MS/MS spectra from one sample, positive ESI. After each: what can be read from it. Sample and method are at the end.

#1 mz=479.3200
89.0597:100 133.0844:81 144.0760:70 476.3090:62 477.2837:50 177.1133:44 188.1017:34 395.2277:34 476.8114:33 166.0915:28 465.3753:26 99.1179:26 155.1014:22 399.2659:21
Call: Low-mass fragments fit 144.0760 C5H10N3O2+, 89.0597 C4H9O2+. No formula scored well. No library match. It comes off at 380 s.

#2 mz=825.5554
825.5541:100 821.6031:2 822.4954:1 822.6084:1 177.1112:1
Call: Ion formula probably C40H82NaO15+. Another ion of the same compound would help confirm this. It comes off at 381 s.

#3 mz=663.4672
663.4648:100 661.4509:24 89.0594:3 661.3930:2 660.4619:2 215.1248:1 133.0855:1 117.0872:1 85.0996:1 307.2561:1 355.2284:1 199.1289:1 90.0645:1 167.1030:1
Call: Ion formula probably C33H68NaO11+. Another ion of the same compound would help confirm this. It comes off at 379 s.

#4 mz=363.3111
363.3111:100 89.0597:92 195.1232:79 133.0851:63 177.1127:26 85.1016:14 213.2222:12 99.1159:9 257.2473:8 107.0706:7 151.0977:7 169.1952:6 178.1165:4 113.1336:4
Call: Tentatively 3,6,9,12-Tetraoxatetracosan-1-ol, CCCCCCCCCCCCOCCOCCOCCOCCO or a related isomer (C20H42O5, [M+H]+). Likely class: Organooxygen compounds. It comes off at 389 s.
Candidates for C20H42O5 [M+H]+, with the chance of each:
3,6,9,12-Tetraoxatetracosan-1-ol, CCCCCCCCCCCCOCCOCCOCCOCCO, p=41%
other, p=59%
Assigned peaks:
363.3111 C20H43O5+ (precursor)
257.2473 C16H33O2+ (C4H10O3 lost)
195.1232 C8H19O5+ (C12H24 lost)
169.1952 C12H25+ (C8H18O5 lost)
107.0706 C4H11O3+
99.1159 C7H15+
85.1016 C6H13+

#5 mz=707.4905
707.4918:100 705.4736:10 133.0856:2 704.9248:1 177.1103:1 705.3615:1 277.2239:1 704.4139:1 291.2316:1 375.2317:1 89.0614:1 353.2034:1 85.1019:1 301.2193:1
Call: Ion formula probably C46H69NaO2P+. This scan alone may not settle the call. It comes off at 380 s.

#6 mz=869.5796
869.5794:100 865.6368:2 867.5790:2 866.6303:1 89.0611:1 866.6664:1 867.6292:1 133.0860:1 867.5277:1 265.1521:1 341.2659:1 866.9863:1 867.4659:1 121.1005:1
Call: Ion formula probably C42H86NaO16+. Another ion of the same compound would help confirm this. It comes off at 382 s.

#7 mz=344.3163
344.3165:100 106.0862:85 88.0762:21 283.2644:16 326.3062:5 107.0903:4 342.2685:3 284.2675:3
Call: Likely N,N-bis(2-hydroxyethyl)hexadecanamide, CCCCCCCCCCCCCCCC(=O)N(CCO)CCO or a close isomer (C20H41NO3, [M+H]+). Likely class: Fatty Acyls. It comes off at 389 s.
Candidates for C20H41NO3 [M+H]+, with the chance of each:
N,N-bis(2-hydroxyethyl)hexadecanamide, CCCCCCCCCCCCCCCC(=O)N(CCO)CCO, p=78%
other, p=22%
Assigned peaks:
344.3165 C20H42NO3+ (precursor)
326.3062 C20H40NO2+ (H2O lost)
106.0862 C4H12NO2+
88.0762 C4H10NO+

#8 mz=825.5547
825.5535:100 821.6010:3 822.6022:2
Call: Ion formula probably C40H82NaO15+. Another ion of the same compound would help confirm this. It comes off at 382 s.

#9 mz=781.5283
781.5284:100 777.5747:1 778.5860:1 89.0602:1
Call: Ion formula probably C38H78NaO14+. Another ion of the same compound would help confirm this. It comes off at 382 s.

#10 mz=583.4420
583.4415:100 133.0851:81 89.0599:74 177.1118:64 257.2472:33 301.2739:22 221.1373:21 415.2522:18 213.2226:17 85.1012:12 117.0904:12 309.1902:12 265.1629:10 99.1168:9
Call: Tentatively Polidocanol, CCCCCCCCCCCCOCCOCCOCCOCCOCCOCCOCCOCCOCCO or a related isomer (C30H62O10, [M+H]+). It comes off at 385 s.
Candidates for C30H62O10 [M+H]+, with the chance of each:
Polidocanol, CCCCCCCCCCCCOCCOCCOCCOCCOCCOCCOCCOCCOCCO, p=58%
other, p=42%
Assigned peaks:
583.4415 C30H63O10+ (precursor)
415.2522 C18H39O10+ (C12H24 lost)
309.1902 C14H29O7+
301.2739 C18H37O3+
265.1629 C12H25O6+
257.2472 C16H33O2+
221.1373 C10H21O5+
177.1118 C8H17O4+
133.0851 C6H13O3+
117.0904 C6H13O2+
99.1168 C7H15+
89.0599 C4H9O2+
85.1012 C6H13+

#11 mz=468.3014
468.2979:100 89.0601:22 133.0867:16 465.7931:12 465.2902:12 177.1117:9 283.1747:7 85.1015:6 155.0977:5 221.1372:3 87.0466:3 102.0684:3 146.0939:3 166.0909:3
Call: Low-mass fragments fit 89.0601 C4H9O2+, 85.1015 C6H13+. No formula scored well. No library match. It comes off at 380 s.

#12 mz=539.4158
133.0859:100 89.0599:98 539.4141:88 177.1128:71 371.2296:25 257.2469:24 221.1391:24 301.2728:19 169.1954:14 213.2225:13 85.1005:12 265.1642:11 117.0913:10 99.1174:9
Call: Tentatively Octaethylene glycol monododecyl ether, CCCCCCCCCCCCOCCOCCOCCOCCOCCOCCOCCOCCO or a related isomer (C28H58O9, [M+H]+). Likely class: Organooxygen compounds. It comes off at 386 s.
Candidates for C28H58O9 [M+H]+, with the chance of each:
Octaethylene glycol monododecyl ether, CCCCCCCCCCCCOCCOCCOCCOCCOCCOCCOCCOCCO, p=51%
other, p=49%
Assigned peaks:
539.4141 C28H59O9+ (precursor)
301.2728 C18H37O3+
265.1642 C12H25O6+
257.2469 C16H33O2+
221.1391 C10H21O5+
169.1954 C12H25+
133.0859 C6H13O3+
117.0913 C6H13O2+
99.1174 C7H15+
89.0599 C4H9O2+
85.1005 C6H13+

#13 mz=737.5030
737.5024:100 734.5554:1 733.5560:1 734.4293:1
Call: Ion formula probably C36H74NaO13+. This scan alone may not settle the call. It comes off at 384 s.

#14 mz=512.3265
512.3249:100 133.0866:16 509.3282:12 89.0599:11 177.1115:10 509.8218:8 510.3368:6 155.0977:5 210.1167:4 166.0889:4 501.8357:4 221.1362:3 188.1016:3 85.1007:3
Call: Low-mass fragments fit 89.0599 C4H9O2+, 85.1007 C6H13+. No formula scored well. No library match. It comes off at 379 s.

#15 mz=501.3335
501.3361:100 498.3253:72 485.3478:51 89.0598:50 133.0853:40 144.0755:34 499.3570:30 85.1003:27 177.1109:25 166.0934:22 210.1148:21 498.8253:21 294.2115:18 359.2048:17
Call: Low-mass fragments fit 89.0598 C4H9O2+, 85.1003 C6H13+. No formula scored well. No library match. It comes off at 379 s.
